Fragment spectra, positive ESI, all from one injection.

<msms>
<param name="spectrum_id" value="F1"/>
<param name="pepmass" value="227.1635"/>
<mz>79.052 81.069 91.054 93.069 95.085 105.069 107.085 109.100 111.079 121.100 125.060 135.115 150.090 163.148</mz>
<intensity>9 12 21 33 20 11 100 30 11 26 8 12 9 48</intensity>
<ann>"C6H7+" "C6H9+" "C7H7+" "C7H9+" "C7H11+" "C8H9+" "C8H11+" "C8H13+" "C7H11O+" "C9H13+" "C7H9O2+" "C10H15+ (loss of C3H8O3)" "" "C12H19+ (loss of CH2O2 + H2O)"</ann>
</msms>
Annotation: Likely formula C13H22O3 ([M+H]+, ion C13H23O3+). (p = 0.78). Observed at 3.3 min.

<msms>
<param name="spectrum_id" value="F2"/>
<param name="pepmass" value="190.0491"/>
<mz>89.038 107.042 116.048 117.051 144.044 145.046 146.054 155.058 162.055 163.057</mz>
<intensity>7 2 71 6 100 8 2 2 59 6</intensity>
<ann>"C7H5+" "" "C8H6N+ (loss of C2H2O3)" "" "C9H6NO+ (loss of CH2O2)" "" "" "" "C9H8NO2+ (loss of CO)" ""</ann>
</msms>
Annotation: Likely formula C10H7NO3 ([M+H]+, ion C10H8NO3+). (p = 0.88). Observed at 3.4 min.
Possible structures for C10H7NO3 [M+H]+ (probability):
  Kynurenic acid, O=C(O)c1cc(=O)c2ccccc2[nH]1, p=0.23
  8-hydroxy-2-quinolinecarboxylic acid, O=C(O)c1ccc2cccc(O)c2n1, p=0.04
  none of these, p=0.73

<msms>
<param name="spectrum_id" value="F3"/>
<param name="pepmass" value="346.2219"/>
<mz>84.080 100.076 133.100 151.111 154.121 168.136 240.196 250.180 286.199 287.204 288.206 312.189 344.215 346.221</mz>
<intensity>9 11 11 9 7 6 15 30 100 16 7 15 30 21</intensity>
<ann>"C5H10N+" "C5H10NO+" "C10H13+" "C10H15O+" "C9H16NO+" "C10H18NO+" "C14H26NO2+" "C15H24NO2+ (loss of C2H8O4)" "C15H28NO4+ (loss of C2H4O2)" "" "" "" "" ""</ann>
</msms>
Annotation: Likely formula C17H31NO6 ([M+H]+, ion C17H32NO6+). (p = 0.81). Observed at 3.4 min.

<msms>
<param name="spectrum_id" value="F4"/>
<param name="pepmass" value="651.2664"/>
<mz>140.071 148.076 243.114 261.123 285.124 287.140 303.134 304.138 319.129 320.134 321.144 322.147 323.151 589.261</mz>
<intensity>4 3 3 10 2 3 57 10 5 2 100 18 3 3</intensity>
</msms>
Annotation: Best ion formula, uncertain: C33H39N4O10+. (p = 0.64). Observed at 3.4 min.

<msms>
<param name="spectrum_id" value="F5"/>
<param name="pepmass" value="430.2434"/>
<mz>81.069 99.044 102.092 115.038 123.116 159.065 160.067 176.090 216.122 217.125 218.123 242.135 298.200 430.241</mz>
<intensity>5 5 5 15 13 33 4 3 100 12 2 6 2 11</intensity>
<ann>"C6H9+" "C5H7O2+" "C5H12NO+" "C5H7O3+ (piece *C(=O)CCC(=O)OC)" "C9H15+" "C7H11O4+ (piece *CCOC(=O)CCC(=O)OC)" "" "" "C10H18NO4+" "" "" "C12H20NO4+" "" "precursor"</ann>
</msms>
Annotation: [M+H]+ of C21H35NO8, probably COC(=O)CCC(=O)OCCN1C(C)(C)CC(OC(=O)CCC(=O)OC)CC1(C)C. Likely class: Carboxylic acids and derivatives. (p = 0.77). Observed at 3.5 min.
Possible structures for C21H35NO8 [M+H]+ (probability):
  COC(=O)CCC(=O)OCCN1C(C)(C)CC(OC(=O)CCC(=O)OC)CC1(C)C, p=0.77
  none of these, p=0.23

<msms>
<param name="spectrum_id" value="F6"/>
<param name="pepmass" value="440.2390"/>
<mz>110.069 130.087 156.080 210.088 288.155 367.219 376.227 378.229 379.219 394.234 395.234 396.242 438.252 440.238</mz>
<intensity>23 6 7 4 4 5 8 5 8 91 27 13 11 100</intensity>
<ann>"C5H8N3+" "C6H12NO2+" "C11H10N+" "" "" "C19H31N2O5+ (loss of C2H3NO2)" "" "" "C20H31N2O5+ (loss of CH3NO2)" "C20H32N3O5+ (loss of CH2O2)" "" "C20H34N3O5+ (loss of CO2)" "" "precursor"</ann>
</msms>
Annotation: Likely formula C21H33N3O7 ([M+H]+, ion C21H34N3O7+). (p = 0.82). Observed at 3.5 min.

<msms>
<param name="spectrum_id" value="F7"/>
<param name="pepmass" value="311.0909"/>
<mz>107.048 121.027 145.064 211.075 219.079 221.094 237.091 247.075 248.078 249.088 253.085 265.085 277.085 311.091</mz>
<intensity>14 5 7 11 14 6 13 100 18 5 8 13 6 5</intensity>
<ann>"C7H7O+" "C7H5O2+" "C10H9O+" "C14H11O2+" "C16H11O+ (loss of C2H4O4)" "C16H13O+ (loss of C2H2O4)" "C16H13O2+ (loss of C2H2O3)" "C17H11O2+ (loss of CH2O2 + H2O)" "" "C17H13O2+ (loss of CH2O3)" "C16H13O3+ (loss of C2H2O2)" "C17H13O3+ (loss of CH2O2)" "" "precursor"</ann>
</msms>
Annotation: Likely formula C18H14O5 ([M+H]+, ion C18H15O5+). (p = 0.88). Observed at 3.5 min.

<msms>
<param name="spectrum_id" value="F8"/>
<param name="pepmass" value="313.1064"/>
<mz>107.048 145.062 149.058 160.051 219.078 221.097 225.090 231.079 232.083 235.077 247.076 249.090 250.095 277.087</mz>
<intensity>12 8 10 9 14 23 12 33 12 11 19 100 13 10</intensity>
<ann>"C7H7O+" "" "C9H9O2+" "" "C16H11O+ (loss of C2H6O4)" "C16H13O+ (loss of C2H4O4)" "C15H13O2+ (loss of C3H4O3)" "C17H11O+ (loss of CH6O4)" "" "" "C17H11O2+ (loss of CH6O3)" "C17H13O2+ (loss of CH2O2 + H2O)" "" ""</ann>
</msms>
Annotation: Likely formula C18H16O5 ([M+H]+, ion C18H17O5+). (p = 0.89). Observed at 3.6 min.

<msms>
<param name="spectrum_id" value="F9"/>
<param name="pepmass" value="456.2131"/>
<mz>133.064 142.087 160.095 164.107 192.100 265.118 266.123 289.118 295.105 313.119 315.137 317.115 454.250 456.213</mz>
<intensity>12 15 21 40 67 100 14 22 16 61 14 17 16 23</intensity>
<ann>"C9H9O+" "C7H12NO2+" "C7H14NO3+" "C10H14NO+" "C11H14NO2+" "" "" "" "C17H15N2O3+" "" "C22H19O2+" "C21H17O3+" "" "precursor"</ann>
</msms>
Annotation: Best ion formula, uncertain: C24H30N3O6+. (p = 0.78). Observed at 3.7 min.

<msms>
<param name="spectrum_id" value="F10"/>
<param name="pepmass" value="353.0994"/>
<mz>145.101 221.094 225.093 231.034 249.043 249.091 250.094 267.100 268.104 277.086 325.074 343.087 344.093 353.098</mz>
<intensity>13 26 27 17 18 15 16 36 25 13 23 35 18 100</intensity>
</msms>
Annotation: Best ion formula, uncertain: C18H18NaO6+. A better scan would help confirm this. Observed at 3.7 min.

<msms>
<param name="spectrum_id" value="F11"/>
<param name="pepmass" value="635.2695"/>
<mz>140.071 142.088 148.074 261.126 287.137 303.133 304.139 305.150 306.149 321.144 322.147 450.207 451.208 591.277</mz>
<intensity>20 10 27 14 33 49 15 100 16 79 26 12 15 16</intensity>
<ann>"C7H10NO2+" "" "C9H10NO+" "C19H17O+" "C16H19N2O3+" "" "" "" "" "" "" "" "" "C32H39N4O7+ (loss of CO2)"</ann>
</msms>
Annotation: Likely formula C33H38N4O9 ([M+H]+, ion C33H39N4O9+). Likely class: Tetrapyrroles and derivatives. A better scan would help confirm this. (p = 0.81). Observed at 3.8 min.

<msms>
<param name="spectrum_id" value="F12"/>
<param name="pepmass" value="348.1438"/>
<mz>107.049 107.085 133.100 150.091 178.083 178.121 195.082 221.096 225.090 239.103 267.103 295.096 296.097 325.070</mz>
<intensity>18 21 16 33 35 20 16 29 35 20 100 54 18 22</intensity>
<ann>"C7H7O+" "C8H11+" "C10H13+" "C9H12NO+" "C10H12NO2+" "C11H16NO+" "" "C16H13O+" "C15H13O2+" "C16H15O2+" "C17H15O3+ (loss of CH7NO3)" "C18H15O4+ (loss of 2 H2O + NH3)" "" ""</ann>
</msms>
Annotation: Best ion formula, uncertain: C18H22NO6+. (p = 0.80). Observed at 3.8 min.

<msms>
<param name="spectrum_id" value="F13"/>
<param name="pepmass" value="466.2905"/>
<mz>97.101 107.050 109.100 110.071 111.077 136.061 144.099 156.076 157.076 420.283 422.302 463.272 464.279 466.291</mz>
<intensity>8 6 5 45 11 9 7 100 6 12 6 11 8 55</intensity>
<ann>"C7H13+" "C7H7O+" "C8H13+" "C5H8N3+" "" "" "C7H14NO2+" "C6H10N3O2+" "C10H9N2+" "C23H38N3O4+ (loss of CH2O2)" "C23H40N3O4+ (loss of CO2)" "" "" "precursor"</ann>
</msms>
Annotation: Likely formula C24H39N3O6 ([M+H]+, ion C24H40N3O6+). A better scan would help confirm this. (p = 0.71). Observed at 3.8 min.

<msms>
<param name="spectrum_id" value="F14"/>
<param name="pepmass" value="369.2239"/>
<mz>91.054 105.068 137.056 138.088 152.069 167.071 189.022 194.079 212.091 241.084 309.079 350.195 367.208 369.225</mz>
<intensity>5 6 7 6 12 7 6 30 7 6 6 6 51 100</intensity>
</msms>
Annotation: Best ion formula, uncertain: C18H34NaO6+. A better scan would help confirm this. Observed at 3.9 min.

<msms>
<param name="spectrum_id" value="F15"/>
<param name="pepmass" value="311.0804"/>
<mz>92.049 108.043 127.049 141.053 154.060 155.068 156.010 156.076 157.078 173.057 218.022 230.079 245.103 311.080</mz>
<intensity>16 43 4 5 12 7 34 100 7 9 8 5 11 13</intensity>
<ann>"C6H6N+ (piece *c1ccc(N)cc1)" "C6H6NO+" "C5H7N2O2+" "C7H9O3+" "C6H8N3O2+ (piece *Nc1cc(OC)nc(OC)n1)" "" "C6H6NO2S+ (piece *S(=O)(=O)c1ccc(N)cc1)" "C6H10N3O2+ (piece *Nc1cc(OC)nc(OC)n1)" "" "" "C6H8N3O4S+ (piece *S(=O)(=O)Nc1cc(OC)nc(OC)n1)" "" "C12H13N4O2+ (loss of H2O2S)" "precursor"</ann>
</msms>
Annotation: [M+H]+ of C12H14N4O4S, probably Sulfadimethoxine, COc1cc(NS(=O)(=O)c2ccc(N)cc2)nc(OC)n1. Likely class: Benzene and substituted derivatives. (p = 0.79). Observed at 3.9 min.
Possible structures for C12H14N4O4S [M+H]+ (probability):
  Sulfadimethoxine, COc1cc(NS(=O)(=O)c2ccc(N)cc2)nc(OC)n1, p=0.79
  sulphamoprine, COc1cc(OC)nc(NS(=O)(=O)c2ccc(N)cc2)n1, p=0.09
  Sulfadoxine, COc1ncnc(NS(=O)(=O)c2ccc(N)cc2)c1OC, p=0.05
  none of these, p=0.07

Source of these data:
Species: Ceratotherium simum simum
Instrument: maXis
Preparation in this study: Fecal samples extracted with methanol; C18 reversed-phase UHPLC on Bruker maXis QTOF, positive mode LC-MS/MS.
Extract: methanol
Method: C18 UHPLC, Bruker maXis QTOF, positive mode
Material: feces
Title: SD Zoo - Rhino fecal samples 2019 - QTOF
